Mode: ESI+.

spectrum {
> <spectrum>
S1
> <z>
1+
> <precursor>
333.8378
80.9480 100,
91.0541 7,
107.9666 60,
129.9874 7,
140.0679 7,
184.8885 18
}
Reads as inorganic or metal-containing ion. RT = 9.1 min

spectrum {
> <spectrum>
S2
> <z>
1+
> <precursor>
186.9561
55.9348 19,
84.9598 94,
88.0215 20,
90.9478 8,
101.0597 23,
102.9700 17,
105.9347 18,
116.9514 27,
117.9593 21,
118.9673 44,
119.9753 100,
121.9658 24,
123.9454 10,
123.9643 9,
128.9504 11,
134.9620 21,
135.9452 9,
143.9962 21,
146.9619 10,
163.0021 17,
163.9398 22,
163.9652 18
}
Reads as inorganic or metal-containing ion. RT = 5.8 min

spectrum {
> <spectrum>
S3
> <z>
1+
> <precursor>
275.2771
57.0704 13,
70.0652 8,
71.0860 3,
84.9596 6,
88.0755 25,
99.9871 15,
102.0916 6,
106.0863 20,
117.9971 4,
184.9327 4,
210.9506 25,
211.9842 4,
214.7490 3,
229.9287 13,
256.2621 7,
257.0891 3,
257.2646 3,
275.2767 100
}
Ion formula C16H36NO2+; adduct and structure open. What was isolated is the M+1 isotope of that ion. RT = 5.1 min

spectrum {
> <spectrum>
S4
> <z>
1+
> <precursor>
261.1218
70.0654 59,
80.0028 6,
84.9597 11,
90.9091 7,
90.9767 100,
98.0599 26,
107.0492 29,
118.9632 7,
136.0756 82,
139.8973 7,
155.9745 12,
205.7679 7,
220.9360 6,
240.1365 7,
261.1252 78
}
Unknown. RT = 5.2 min

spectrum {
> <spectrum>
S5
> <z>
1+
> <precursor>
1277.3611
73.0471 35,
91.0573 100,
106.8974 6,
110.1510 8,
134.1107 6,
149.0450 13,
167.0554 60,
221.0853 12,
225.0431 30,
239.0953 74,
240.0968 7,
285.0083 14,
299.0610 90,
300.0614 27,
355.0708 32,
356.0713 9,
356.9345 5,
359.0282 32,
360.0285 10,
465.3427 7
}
Reads as siloxane background ion. RT = 9.4 min

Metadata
MS platform: Q Exactive
This injection: run type: blank
Study: SEED - Fpr1
